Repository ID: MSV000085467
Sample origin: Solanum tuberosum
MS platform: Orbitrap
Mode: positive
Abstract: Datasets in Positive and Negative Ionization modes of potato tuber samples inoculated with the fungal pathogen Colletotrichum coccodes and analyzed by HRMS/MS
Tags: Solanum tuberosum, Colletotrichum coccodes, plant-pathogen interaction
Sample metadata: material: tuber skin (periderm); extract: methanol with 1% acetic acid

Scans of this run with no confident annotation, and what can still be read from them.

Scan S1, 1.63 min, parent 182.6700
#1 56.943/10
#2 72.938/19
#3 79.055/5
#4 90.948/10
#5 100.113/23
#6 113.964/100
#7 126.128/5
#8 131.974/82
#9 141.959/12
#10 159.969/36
Likely inorganic or metal-containing ion.

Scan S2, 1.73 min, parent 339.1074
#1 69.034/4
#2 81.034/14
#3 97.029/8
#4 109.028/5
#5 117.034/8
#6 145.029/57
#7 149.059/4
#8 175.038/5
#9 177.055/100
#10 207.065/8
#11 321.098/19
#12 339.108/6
[M+H-H2O]+ of C16H20O9; a weak lead is HY-N2723, COc1cc(C=CC(=O)OCC2OC(O)C(O)C(O)C2O)ccc1O or something close to it.
Candidates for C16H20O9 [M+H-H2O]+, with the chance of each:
HY-N2723, COc1cc(C=CC(=O)OCC2OC(O)C(O)C(O)C2O)ccc1O (0.19)
Feruloyl Hexoside, COc1cc(C=CC(=O)OC2OC(CO)C(O)C(O)C2O)ccc1O (0.14)
none of these (0.67)
Peaks:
69.034 = C4H5O+
81.034 = C5H5O+
97.029 = C5H5O2+
109.028 = C6H5O2+
117.034 = C8H5O+
145.029 = C9H5O2+ (loss of C7H14O6)
149.059 = C9H9O2+ (loss of C7H10O6)
175.038 = C10H7O3+ (loss of C6H12O5)
177.055 = C10H9O3+ (loss of C6H10O5)
207.065 = C11H11O4+ (loss of C5H8O4)
321.098 = C16H17O7+ (loss of H2O)
339.108 = C16H19O8+ precursor

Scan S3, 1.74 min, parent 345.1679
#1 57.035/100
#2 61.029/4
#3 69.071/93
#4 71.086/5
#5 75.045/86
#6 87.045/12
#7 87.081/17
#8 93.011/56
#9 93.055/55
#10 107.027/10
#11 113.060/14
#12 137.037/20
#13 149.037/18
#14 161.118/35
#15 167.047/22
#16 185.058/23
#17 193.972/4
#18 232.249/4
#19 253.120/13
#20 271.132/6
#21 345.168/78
Low-mass fragments fit 93.055 C3H9O3+, 87.081 C5H11O+, 87.045 C4H7O2+, 75.045 C3H7O2+, 71.086 C5H11+, 69.071 C5H9+, 57.035 C3H5O+. Formula candidates: C13H30O8P+ (score 0.11, explains 96%).

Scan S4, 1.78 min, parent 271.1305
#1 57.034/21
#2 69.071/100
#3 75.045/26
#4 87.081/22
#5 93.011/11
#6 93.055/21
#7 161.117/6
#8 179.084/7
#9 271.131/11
Formula candidates: C10H24O6P+ (score 0.55, explains 92%). If right, neutral C10H23O6P, [M+H]+. Under C10H24O6P+: peaks explained: 179.084 C7H16O3P+, 161.117 C8H17O3+, 93.055 C3H9O3+, 87.081 C5H11O+, 75.045 C3H7O2+, 69.071 C5H9+, 57.034 C3H5O+.

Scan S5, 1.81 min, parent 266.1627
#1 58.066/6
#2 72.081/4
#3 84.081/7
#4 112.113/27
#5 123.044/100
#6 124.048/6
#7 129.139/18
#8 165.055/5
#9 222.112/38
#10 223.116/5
Low-mass fragments fit 129.139 C7H17N2+, 112.113 C7H14N+, 84.081 C5H10N+, 58.066 C3H8N+.

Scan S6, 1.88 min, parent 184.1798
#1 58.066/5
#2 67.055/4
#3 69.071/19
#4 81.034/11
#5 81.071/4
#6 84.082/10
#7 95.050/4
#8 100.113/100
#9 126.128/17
Best ion formula, uncertain: C10H22N3+. The call may need more than this one scan.
Peaks:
58.066 = C3H8N+ (loss of C7H14N2)
67.055 = C5H7+ (loss of C5H15N3)
69.071 = C5H9+ (loss of C5H13N3)
81.071 = C6H9+ (loss of C4H13N3)
84.082 = C5H10N+ (loss of C5H12N2)
100.113 = C6H14N+ (loss of C4H8N2)
126.128 = C8H16N+ (loss of C2H6N2)

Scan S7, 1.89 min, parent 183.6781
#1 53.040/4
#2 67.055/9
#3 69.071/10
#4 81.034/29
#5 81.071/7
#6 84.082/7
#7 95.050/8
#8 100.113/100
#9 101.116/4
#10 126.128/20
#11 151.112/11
No confident match or formula.

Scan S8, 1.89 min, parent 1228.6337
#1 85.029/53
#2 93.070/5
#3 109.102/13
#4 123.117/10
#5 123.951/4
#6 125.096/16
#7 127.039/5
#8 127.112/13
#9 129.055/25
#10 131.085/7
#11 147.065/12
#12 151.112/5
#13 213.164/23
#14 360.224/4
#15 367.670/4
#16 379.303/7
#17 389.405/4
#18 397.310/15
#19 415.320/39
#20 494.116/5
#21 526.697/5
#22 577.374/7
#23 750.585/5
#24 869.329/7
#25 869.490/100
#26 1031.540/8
[M+NH4]+ of C57H94O27; a weak lead is CC(CCC1(O)OC2CC3C4CC=C5CC(OC6OC(CO)C(OC7OC(C)C(O)C(O)C7OC7OC(CO)C(O)C(O)C7O)C(OC7OC(C)C(O)C(O)C7O)C6O)CCC5(C)C4CCC3(C)C2C1C)COC1OC(CO)C(O)C(O)C1O or something close to it. Class: Steroids and steroid derivatives.
Peaks:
85.029 = C4H5O2+
93.070 = C7H9+
109.102 = C8H13+
123.117 = C9H15+
125.096 = C8H13O+
127.039 = C6H7O3+
127.112 = C8H15O+
129.055 = C6H9O3+
131.085 = C10H11+
147.065 = C6H11O4+
151.112 = C10H15O+
213.164 = C16H21+
379.303 = C27H39O+
397.310 = C27H41O2+
415.320 = C27H43O3+
750.585 = C44H80NO8+
869.329 = C37H57O23+
869.490 = C45H73O16+
1031.540 = C51H83O21+ (loss of C6H15NO6)

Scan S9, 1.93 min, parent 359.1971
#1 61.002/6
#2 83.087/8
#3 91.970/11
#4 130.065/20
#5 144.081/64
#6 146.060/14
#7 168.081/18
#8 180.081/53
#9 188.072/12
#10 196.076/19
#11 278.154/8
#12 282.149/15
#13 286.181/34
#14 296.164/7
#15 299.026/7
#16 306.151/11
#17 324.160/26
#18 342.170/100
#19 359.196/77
C20H27N2O4+; most likely C20H26N2O4 as [M+H]+. No structure assigned.
Candidates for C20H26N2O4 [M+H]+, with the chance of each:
O=C(O)CCCCCCCC1NC(C(=O)O)Cc2c1[nH]c1ccccc21 (in silico) (0.15)
none of these (0.85)
Peaks:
83.087 = C6H11+
130.065 = C9H8N+
144.081 = C10H10N+
146.060 = C9H8NO+
168.081 = C12H10N+ (loss of C8H17NO4)
180.081 = C13H10N+ (loss of C7H17NO4)
188.072 = C11H10NO2+ (loss of C9H17NO2)
196.076 = C13H10NO+ (loss of C7H17NO3)
278.154 = C19H20NO+ (loss of CH7NO3)
282.149 = C18H20NO2+ (loss of C2H7NO2)
286.181 = C18H24NO2+ (loss of C2H3NO2)
296.164 = C19H22NO2+ (loss of CH5NO2)
306.151 = C20H20NO2+ (loss of 2 H2O + NH3)
324.160 = C20H22NO3+ (loss of H2O + NH3)
342.170 = C20H24NO4+ (loss of NH3)
359.196 = C20H27N2O4+ precursor

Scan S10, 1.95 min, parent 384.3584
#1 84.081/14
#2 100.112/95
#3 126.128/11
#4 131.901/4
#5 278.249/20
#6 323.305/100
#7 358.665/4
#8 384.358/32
Best ion formula, uncertain: C22H46N3O2+.
Peaks:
84.081 = C5H10N+
100.112 = C6H14N+
126.128 = C8H16N+
323.305 = C20H39N2O+ (loss of C2H7NO)
384.358 = C22H46N3O2+ precursor

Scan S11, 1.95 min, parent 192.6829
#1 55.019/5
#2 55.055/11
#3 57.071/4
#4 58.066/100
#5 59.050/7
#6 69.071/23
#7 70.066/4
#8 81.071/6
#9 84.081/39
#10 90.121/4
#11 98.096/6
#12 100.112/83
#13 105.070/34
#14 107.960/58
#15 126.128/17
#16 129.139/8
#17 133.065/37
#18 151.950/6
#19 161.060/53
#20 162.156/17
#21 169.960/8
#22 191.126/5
No confident match or formula.

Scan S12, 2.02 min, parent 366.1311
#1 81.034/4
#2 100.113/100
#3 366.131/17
Tentatively n-feruloyl-3-methoxytyramine, COc1cc(C=CC(=O)NCCc2ccc(O)c(OC)c2)ccc1O (C19H21NO5, [M+Na]+). This ion alone may not settle the call.
Peaks:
81.034 = C5H5O+
100.113 = C6H14N+
366.131 = C19H21NNaO5+ precursor

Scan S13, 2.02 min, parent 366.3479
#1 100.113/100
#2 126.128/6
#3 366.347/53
Formula candidates: C22H44N3O+ (score 0.76, explains 91%). If right, neutral C22H43N3O, [M+H]+. Under C22H44N3O+: peaks explained: 126.128 C8H16N+, 100.113 C6H14N+.

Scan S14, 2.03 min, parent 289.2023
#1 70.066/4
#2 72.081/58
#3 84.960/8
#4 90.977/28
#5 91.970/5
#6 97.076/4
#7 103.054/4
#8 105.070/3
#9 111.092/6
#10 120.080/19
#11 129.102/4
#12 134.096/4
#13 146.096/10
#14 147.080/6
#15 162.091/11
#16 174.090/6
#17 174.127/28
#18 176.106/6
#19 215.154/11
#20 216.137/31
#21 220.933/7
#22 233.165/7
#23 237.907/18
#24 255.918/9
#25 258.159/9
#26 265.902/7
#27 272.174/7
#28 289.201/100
Mass differences fit CH5N to 258.159. Formula candidates: C16H25N4O+ (score 0.82, explains 67%). If right, neutral C16H24N4O, [M+H]+. Under C16H25N4O+: peaks explained: 258.159 C15H20N3O+, 233.165 C14H21N2O+, 215.154 C14H19N2+, 174.127 C12H16N+, 147.080 C10H11O+, 146.096 C10H12N+, 134.096 C9H12N+, 129.102 C6H13N2O+, 120.080 C8H10N+, 111.092 C6H11N2+, 105.070 C8H9+, 103.054 C8H7+, 97.076 C5H9N2+, 72.081 C4H10N+, 70.066 C4H8N+.

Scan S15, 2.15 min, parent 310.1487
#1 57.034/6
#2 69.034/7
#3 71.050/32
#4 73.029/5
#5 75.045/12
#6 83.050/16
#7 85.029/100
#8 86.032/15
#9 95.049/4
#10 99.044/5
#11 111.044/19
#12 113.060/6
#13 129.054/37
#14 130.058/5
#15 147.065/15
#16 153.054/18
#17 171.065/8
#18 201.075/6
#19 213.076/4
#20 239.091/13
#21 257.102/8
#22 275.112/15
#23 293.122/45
Mass differences fit NH3 to 293.122, H2O + NH3 to 275.112. Formula candidates: C12H24NO8+ (score 0.76, explains 89%); C16H24NO3S+ (score 0.13, explains 81%). If right, neutral C12H20O8, [M+NH4]+. Under C12H24NO8+: main product ions: 293.122 C12H21O8+, 275.112 C12H19O7+, 257.102 C12H17O6+, 239.091 C12H15O5+, 213.076 C10H13O5+, 201.075 C9H13O5+, 153.054 C8H9O3+, 147.065 C6H11O4+, 129.054 C6H9O3+, 113.060 C6H9O2+, 111.044 C6H7O2+, 99.044 C5H7O2+, 95.049 C6H7O+, 85.029 C4H5O2+, 83.050 C5H7O+, 75.045 C3H7O2+, 73.029 C3H5O2+, 71.050 C4H7O+, 69.034 C4H5O+, 57.034 C3H5O+.

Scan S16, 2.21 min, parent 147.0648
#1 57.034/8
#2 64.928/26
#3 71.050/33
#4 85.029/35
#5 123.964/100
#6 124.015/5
Composition C6H11O4+; not identified further. Much of the strong signal is not assigned to this ion.

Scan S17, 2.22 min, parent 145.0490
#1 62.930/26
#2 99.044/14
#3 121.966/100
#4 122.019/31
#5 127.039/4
Composition C6H9O4+; not identified further. May be an in-source fragment. Much of the strong signal is not assigned to this ion.

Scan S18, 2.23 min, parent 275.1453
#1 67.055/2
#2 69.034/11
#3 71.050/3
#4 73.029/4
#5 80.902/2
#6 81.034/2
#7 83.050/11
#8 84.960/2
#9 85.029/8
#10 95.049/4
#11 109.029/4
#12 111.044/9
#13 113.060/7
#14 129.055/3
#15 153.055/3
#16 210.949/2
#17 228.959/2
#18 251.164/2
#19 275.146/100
Low-mass fragments fit 83.050 C5H7O+, 73.029 C3H5O2+, 69.034 C4H5O+, 67.055 C5H7+. Formula candidates: C11H24NaO6+ (score 0.09, explains 79%).

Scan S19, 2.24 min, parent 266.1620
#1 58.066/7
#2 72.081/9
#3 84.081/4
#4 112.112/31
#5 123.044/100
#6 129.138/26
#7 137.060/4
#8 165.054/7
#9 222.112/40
Low-mass fragments fit 129.138 C7H17N2+, 112.112 C7H14N+, 72.081 C4H10N+, 58.066 C3H8N+. Formula candidates: C12H20N5O2+ (score 0.45, explains 88%).
